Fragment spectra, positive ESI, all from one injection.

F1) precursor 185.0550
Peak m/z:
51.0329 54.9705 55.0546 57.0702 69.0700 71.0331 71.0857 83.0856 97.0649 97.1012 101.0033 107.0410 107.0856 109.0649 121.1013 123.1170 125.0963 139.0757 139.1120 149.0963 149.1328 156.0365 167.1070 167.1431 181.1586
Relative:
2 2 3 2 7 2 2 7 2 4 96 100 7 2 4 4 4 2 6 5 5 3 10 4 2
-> No confident match or formula. Retention 291 s.

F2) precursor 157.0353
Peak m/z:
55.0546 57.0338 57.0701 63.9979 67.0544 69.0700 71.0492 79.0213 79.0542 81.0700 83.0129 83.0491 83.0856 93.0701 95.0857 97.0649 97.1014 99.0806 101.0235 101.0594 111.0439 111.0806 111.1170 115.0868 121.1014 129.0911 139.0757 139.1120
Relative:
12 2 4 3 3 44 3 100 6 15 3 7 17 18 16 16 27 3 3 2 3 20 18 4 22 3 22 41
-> Ion formula probably C4H13O2S2+. Some main peaks are unassigned, so the spectrum may be mixed. Retention 296 s.

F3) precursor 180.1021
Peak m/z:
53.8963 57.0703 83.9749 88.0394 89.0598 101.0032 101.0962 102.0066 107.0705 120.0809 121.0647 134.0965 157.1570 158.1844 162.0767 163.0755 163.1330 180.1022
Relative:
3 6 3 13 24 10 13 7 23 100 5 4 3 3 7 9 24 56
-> [M+H]+ of C10H13NO2; a weak lead is Methyl l-phenylalaninate, COC(=O)C(N)Cc1ccccc1 or something close to it. Confidence 0.60. Retention 324 s.
Structure candidates for C10H13NO2 [M+H]+, most likely first: Methyl l-phenylalaninate, COC(=O)C(N)Cc1ccccc1, p=0.36; not listed, p=0.64
Annotated peaks: 57.0703 C4H9+ (loss of C6H5NO2); 88.0394 C3H6NO2+ (loss of C7H8); 120.0809 C8H10N+ (loss of C2H4O2); 121.0647 C8H9O+ (loss of C2H5NO); 134.0965 C9H12N+ (loss of CH2O2); 163.0755 C10H11O2+ (loss of NH3); 180.1022 C10H14NO2+ (precursor)

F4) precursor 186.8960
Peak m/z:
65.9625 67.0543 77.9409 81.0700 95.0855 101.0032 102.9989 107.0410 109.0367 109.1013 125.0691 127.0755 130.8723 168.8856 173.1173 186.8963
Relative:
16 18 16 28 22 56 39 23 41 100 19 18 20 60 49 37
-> Precursor loses H2O to 168.8856. Retention 326 s.

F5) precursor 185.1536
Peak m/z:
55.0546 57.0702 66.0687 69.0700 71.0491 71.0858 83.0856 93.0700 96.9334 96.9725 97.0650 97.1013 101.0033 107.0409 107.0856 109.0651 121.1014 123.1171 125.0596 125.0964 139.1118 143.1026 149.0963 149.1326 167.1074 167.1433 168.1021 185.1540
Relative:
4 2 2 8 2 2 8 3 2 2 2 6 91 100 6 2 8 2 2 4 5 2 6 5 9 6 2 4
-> Ion C11H21O2+, likely [M+H]+ of C11H20O2; structure open. Retention 331 s.

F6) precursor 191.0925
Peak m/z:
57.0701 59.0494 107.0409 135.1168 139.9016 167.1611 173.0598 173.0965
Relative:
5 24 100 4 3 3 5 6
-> Precursor loses C5H8O4 to 59.0494. By mass alone: 59.0494 C3H7O+, 57.0701 C4H9+. Retention 332 s.

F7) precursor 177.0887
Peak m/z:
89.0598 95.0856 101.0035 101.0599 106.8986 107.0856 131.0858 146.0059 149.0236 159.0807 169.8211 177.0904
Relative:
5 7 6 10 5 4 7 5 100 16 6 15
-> Ion formula C9H14NaO2+; adduct and structure open. Another ion of the same compound would help confirm this. Some main peaks are unassigned, so the spectrum may be mixed. Retention 332 s.

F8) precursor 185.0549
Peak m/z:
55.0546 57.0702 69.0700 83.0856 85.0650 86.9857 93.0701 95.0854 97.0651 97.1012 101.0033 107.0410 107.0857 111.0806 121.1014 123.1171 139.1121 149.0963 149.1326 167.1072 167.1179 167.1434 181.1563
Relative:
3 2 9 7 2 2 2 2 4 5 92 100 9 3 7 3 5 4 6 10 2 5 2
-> Unknown. Retention 333 s.

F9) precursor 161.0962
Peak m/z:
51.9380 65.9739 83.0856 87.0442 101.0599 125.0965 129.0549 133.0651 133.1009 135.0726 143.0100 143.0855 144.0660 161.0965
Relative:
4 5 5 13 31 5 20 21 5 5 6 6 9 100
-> Ion formula probably C11H13O+. Possibly formed in the source. Retention 334 s.

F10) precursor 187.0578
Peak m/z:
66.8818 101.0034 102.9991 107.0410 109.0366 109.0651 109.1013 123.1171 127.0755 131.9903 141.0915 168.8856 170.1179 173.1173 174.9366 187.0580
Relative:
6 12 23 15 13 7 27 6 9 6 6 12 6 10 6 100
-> Ion formula probably C6H12NaO5+. Another ion of the same compound would help confirm this. Retention 334 s.

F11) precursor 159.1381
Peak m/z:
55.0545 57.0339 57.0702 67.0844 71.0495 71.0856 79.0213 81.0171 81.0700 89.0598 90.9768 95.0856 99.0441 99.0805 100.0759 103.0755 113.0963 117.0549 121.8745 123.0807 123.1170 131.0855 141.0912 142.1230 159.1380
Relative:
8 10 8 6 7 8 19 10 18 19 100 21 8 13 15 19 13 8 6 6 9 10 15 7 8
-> Ion C9H19O2+, likely [M+H]+ of C9H18O2; structure open. Retention 351 s.

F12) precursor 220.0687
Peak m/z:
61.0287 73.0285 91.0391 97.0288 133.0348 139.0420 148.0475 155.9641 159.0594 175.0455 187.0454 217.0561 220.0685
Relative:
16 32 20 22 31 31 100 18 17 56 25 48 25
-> By mass alone: 97.0288 C5H5O2+, 91.0391 C3H7O3+, 73.0285 C3H5O2+, 61.0287 C2H5O2+. Retention 355 s.

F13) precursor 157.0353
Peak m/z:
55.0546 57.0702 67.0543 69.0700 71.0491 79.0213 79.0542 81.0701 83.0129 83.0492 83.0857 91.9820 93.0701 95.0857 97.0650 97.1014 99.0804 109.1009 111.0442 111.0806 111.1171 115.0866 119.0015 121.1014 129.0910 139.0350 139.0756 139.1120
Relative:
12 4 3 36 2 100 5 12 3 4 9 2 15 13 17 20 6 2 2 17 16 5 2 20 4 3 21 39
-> Ion formula probably C4H13O2S2+. Some main peaks are unassigned, so the spectrum may be mixed. Retention 360 s.

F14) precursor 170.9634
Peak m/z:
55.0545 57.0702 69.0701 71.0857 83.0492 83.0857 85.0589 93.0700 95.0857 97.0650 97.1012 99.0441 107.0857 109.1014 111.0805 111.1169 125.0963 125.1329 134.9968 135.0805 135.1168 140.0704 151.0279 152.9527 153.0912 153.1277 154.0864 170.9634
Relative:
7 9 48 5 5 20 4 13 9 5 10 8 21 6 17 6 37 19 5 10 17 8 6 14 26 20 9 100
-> Precursor loses H2O to 152.9527. Retention 364 s.

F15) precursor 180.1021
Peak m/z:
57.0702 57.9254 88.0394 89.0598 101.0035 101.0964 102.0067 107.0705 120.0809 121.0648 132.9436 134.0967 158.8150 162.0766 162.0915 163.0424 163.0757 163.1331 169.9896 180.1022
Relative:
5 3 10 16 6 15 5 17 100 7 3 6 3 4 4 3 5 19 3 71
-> [M+H]+ of C10H13NO2; a weak lead is Methyl l-phenylalaninate, COC(=O)C(N)Cc1ccccc1 or something close to it. Confidence 0.60. Retention 366 s.
Structure candidates for C10H13NO2 [M+H]+, most likely first: Methyl l-phenylalaninate, COC(=O)C(N)Cc1ccccc1, p=0.35; not listed, p=0.65
Annotated peaks: 57.0702 C4H9+ (loss of C6H5NO2); 88.0394 C3H6NO2+ (loss of C7H8); 120.0809 C8H10N+ (loss of C2H4O2); 121.0648 C8H9O+ (loss of C2H5NO); 134.0967 C9H12N+ (loss of CH2O2); 163.0757 C10H11O2+ (loss of NH3); 180.1022 C10H14NO2+ (precursor)

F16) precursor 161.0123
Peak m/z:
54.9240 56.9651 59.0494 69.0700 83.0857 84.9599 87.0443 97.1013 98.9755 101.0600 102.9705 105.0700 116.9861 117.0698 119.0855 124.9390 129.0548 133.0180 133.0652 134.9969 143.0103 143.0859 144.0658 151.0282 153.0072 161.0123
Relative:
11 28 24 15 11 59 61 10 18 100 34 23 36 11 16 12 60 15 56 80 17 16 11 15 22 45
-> Reads as calcium adduct ion (CaC4H9O4+). Confidence 0.56. Retention 368 s.

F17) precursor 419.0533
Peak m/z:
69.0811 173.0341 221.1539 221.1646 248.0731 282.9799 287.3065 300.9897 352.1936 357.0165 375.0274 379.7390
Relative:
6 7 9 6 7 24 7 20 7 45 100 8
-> Formula candidates: C20H16ClO8+, score 0.19. Retention 369 s.

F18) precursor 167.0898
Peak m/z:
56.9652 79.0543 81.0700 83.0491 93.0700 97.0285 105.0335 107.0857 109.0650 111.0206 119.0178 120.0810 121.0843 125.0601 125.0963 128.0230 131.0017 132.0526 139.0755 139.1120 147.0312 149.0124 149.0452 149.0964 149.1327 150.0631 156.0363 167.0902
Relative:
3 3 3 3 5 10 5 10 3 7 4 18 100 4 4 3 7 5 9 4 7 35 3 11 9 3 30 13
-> Precursor loses CH2O2 to 121.0843. By mass alone: 107.0857 C8H11+, 93.0700 C7H9+. Retention 369 s.

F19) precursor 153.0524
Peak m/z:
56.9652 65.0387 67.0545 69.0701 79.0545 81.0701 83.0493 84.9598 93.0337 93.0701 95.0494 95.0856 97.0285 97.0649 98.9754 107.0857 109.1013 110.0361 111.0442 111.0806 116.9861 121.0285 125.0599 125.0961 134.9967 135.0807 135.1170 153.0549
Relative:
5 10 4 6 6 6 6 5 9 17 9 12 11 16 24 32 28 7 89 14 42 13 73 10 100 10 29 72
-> Ion formula C8H9O3+; adduct and structure open. Retention 371 s.

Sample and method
Source given for the study: environmental samples
This injection: method: laboratory 24; extract: PPL solid-phase extraction; material: algae extract
Title: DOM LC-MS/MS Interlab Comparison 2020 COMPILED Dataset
